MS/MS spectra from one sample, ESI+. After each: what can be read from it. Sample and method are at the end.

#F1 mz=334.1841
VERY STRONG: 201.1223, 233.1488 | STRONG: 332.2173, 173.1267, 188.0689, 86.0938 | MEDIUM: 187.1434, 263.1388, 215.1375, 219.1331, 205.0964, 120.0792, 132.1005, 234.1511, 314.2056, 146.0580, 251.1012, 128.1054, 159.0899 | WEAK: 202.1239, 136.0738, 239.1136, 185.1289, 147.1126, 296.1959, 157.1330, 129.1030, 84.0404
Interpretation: Best ion formula, uncertain: C15H28NO7+. This spectrum alone may not be enough to confirm it. Observed at 2.3 min.

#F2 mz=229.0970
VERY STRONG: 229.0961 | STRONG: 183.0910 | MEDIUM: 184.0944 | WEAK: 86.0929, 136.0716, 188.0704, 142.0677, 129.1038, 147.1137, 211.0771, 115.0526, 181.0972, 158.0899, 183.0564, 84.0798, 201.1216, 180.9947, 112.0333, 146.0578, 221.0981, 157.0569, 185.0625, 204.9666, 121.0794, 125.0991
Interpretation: [M+H]+ of C13H12N2O2; best candidate, uncertain: CC1=NC(C(=O)O)Cc2c1[nH]c1ccccc21. This scan alone may not settle the call. Observed at 2.3 min.
Structure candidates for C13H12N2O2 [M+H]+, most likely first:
0.67 CC1=NC(C(=O)O)Cc2c1[nH]c1ccccc21
0.33 not listed
Peak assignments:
183.0910 = C12H11N2+ (CH2O2 lost)
188.0704 = C11H10NO2+ (C2H3N lost)
229.0961 = C13H13N2O2+ (precursor)

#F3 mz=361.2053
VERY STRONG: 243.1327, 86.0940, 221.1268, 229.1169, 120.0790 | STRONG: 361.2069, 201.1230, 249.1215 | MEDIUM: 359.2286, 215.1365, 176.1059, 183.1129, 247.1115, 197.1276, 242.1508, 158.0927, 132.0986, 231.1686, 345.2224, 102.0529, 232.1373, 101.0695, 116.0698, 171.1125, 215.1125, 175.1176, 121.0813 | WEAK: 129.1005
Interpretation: Low-mass fragments fit 116.0698 C5H10NO2+, 101.0695 C4H9N2O+. Formula: undetermined. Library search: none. Observed at 2.3 min.

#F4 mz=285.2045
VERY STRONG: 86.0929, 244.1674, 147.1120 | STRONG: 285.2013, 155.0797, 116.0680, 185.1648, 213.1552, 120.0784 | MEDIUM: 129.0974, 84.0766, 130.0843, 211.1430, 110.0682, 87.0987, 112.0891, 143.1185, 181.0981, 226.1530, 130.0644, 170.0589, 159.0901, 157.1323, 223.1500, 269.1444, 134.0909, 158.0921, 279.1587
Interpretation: Low-mass fragments fit 159.0901 C10H11N2+. Formula: undetermined. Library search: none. Observed at 2.4 min.

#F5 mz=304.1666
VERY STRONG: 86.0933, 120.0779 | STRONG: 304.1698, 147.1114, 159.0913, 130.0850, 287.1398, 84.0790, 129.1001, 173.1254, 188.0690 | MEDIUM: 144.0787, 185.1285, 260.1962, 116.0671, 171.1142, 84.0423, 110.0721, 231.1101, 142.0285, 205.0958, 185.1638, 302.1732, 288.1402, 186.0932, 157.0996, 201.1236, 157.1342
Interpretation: Neutral losses: NH3 to 287.1398. Low-mass fragments fit 157.0996 C12H13+, 147.1114 C6H15N2O2+. Formula: undetermined. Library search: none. Observed at 2.4 min.

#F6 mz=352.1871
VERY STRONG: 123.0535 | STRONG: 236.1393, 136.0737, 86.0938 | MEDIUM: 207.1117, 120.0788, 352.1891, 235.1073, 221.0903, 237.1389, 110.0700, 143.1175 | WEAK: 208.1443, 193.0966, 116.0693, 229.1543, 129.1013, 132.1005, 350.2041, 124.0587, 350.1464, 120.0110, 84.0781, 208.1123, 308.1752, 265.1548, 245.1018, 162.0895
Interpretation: Best ion formula, uncertain: C17H26N3O5+. Observed at 2.4 min.

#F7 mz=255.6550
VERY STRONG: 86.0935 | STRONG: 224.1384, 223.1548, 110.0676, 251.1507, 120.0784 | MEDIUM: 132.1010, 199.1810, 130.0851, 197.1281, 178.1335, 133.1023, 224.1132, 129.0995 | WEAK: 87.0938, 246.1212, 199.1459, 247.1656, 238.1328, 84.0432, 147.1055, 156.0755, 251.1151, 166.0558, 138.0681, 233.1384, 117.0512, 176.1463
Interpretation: Formula: undetermined. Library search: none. Observed at 2.4 min.

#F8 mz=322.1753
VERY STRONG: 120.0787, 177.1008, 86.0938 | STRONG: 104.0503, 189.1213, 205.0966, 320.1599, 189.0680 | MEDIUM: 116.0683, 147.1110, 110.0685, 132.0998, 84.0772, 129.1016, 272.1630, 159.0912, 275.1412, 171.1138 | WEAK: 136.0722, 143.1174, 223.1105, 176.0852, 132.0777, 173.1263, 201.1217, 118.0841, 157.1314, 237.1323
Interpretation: Best ion formula, uncertain: C16H24N3O4+. This scan alone may not settle the call. Observed at 2.4 min.

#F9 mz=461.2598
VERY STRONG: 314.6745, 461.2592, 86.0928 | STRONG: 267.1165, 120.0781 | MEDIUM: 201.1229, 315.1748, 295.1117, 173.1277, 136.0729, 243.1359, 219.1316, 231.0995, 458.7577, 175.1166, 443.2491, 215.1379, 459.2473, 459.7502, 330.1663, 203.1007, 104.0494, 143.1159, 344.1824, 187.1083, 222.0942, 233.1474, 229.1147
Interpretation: Ion C20H37N4O8+, likely [M+H]+ of C20H36N4O8; structure open. This scan alone may not settle the call. Observed at 2.4 min.
Peak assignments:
104.0494 = C7H6N+
173.1277 = C8H17N2O2+
187.1083 = C11H13N3+•
201.1229 = C9H17N2O3+
203.1007 = C8H15N2O4+
215.1379 = C10H19N2O3+
219.1316 = C9H19N2O4+
231.0995 = C14H15O3+
233.1474 = C10H21N2O4+
243.1359 = C16H19O2+
267.1165 = C9H19N2O7+ (C11H18N2O lost)
295.1117 = C10H19N2O8+ (C10H18N2 lost)
315.1748 = C11H27N2O8+ (C9H10N2 lost)
443.2491 = C20H35N4O7+ (H2O lost)
461.2592 = C20H37N4O8+ (precursor)

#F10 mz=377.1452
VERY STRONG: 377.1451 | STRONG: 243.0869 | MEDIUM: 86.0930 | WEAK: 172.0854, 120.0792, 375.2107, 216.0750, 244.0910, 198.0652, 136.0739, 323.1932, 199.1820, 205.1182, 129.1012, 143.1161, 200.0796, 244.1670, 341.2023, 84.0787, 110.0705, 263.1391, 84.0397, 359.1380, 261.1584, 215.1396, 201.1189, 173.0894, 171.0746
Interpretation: Likely Riboflavin, Cc1cc2nc3c(=O)[nH]c(=O)nc-3n(CC(O)C(O)C(O)CO)c2cc1C (C17H20N4O6, [M+H]+). Likely class: Pteridines and derivatives. Observed at 2.4 min.
Structure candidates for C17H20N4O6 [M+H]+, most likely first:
0.76 Riboflavin, Cc1cc2nc3c(=O)[nH]c(=O)nc-3n(CC(O)C(O)C(O)CO)c2cc1C
0.08 Cc1cc2nc(-c3nnco3)c(=O)n(CC(O)C(O)C(O)CO)c2cc1C
0.06 Cc1cc2nc3[nH]c(=O)n(CC(O)C(O)C(O)CO)c(=O)c3nc2cc1C
0.05 Cc1cccc2c1nc1c(=O)n(C)c(=O)nc-1n2CC(O)C(O)C(O)CO
0.05 not listed
Peak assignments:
110.0705 = C5H8N3+
120.0792 = C8H10N+
129.1012 = C6H13N2O+
143.1161 = C7H15N2O+
171.0746 = C7H11N2O3+
172.0854 = C10H10N3+
198.0652 = C11H8N3O+ (C6H13NO5 lost)
200.0796 = C11H10N3O+ (C6H11NO5 lost)
216.0750 = C11H10N3O2+ (C6H11NO4 lost)
243.0869 = C12H11N4O2+ (C5H10O4 lost)
261.1584 = C15H21N2O2+ (C2N2O4 lost)
263.1391 = C14H19N2O3+ (C3H2N2O3 lost)
377.1451 = C17H21N4O6+ (precursor)

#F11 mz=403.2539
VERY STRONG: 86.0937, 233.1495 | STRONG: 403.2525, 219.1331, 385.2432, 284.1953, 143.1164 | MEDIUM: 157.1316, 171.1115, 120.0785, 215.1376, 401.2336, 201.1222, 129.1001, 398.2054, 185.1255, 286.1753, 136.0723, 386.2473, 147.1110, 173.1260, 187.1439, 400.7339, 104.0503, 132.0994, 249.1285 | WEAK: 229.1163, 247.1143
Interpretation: Ion C18H35N4O6+, likely [M+H]+ of C18H34N4O6; structure open. Observed at 2.4 min.
Peak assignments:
143.1164 = C7H15N2O+
147.1110 = C6H15N2O2+
157.1316 = C8H17N2O+
171.1115 = C8H15N2O2+
187.1439 = C9H19N2O2+
201.1222 = C9H17N2O3+
215.1376 = C10H19N2O3+ (C8H16N2O3 lost)
219.1331 = C9H19N2O4+ (C9H16N2O2 lost)
229.1163 = C10H17N2O4+ (C8H18N2O2 lost)
233.1495 = C10H21N2O4+ (C8H14N2O2 lost)
284.1953 = C14H26N3O3+ (C4H9NO3 lost)
286.1753 = C13H24N3O4+ (C5H11NO2 lost)
385.2432 = C18H33N4O5+ (H2O lost)
403.2525 = C18H35N4O6+ (precursor)

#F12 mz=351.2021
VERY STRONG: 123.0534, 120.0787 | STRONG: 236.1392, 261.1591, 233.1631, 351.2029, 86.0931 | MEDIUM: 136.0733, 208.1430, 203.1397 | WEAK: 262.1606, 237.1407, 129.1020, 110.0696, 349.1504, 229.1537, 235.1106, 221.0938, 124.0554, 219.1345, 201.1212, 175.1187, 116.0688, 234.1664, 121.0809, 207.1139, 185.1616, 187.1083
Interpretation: Ion C17H27N4O4+, likely [M+H]+ of C17H26N4O4; structure open. This scan alone may not settle the call. Observed at 2.4 min.
Peak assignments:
110.0696 = C5H8N3+
129.1020 = C6H13N2O+
136.0733 = C6H8N4+•
175.1187 = C6H15N4O2+ (C11H12O2 lost)
201.1212 = C9H17N2O3+ (C8H10N2O lost)
203.1397 = C12H17N3+•
208.1430 = C11H18N3O+ (C6H9NO3 lost)
229.1537 = C11H21N2O3+ (C6H6N2O lost)
233.1631 = C14H21N2O+ (C3H6N2O3 lost)
261.1591 = C15H21N2O2+ (C2H6N2O2 lost)
351.2029 = C17H27N4O4+ (precursor)

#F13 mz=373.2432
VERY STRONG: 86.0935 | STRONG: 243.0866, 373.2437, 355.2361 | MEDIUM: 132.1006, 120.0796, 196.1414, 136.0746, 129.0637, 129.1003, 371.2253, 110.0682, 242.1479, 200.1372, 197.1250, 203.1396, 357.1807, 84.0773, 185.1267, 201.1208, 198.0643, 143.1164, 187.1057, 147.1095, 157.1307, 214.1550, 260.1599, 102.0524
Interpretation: Best ion formula, uncertain: C17H33N4O5+. This scan alone may not settle the call. Observed at 2.4 min.

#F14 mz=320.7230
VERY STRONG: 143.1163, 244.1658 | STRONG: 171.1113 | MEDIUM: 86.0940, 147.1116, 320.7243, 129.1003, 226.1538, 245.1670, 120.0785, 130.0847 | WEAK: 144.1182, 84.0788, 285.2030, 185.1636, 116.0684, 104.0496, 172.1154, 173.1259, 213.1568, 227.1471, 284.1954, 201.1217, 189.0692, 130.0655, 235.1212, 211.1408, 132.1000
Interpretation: Low-mass fragments fit 104.0496 C7H6N+. Formula: undetermined. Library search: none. Observed at 2.4 min.

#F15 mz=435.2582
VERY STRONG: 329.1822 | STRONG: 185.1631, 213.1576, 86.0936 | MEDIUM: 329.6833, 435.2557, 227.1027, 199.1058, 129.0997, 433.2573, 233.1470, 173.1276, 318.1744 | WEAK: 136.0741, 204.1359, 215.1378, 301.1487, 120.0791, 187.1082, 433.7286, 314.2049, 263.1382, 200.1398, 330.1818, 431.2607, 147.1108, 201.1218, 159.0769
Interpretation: Best ion formula, uncertain: C22H35N4O5+. This scan alone may not settle the call. Observed at 2.4 min.
Peak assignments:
120.0791 = C8H10N+
136.0741 = C8H10NO+
173.1276 = C8H17N2O2+
185.1631 = C10H21N2O+
199.1058 = C9H15N2O3+
201.1218 = C9H17N2O3+
213.1576 = C11H21N2O2+
215.1378 = C10H19N2O3+
227.1027 = C10H15N2O4+
233.1470 = C10H21N2O4+
263.1382 = C14H19N2O3+ (C8H16N2O2 lost)
301.1487 = C12H21N4O5+ (C10H14 lost)
314.2049 = C15H28N3O4+ (C7H7NO lost)
435.2557 = C22H35N4O5+ (precursor)

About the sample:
Organism or sample type: Mus musculus
MS platform: maXis
Preparation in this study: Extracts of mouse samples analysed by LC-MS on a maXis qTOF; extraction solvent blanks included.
Sample metadata: genotype: Iga knockout; model: MUP-uPA
Title: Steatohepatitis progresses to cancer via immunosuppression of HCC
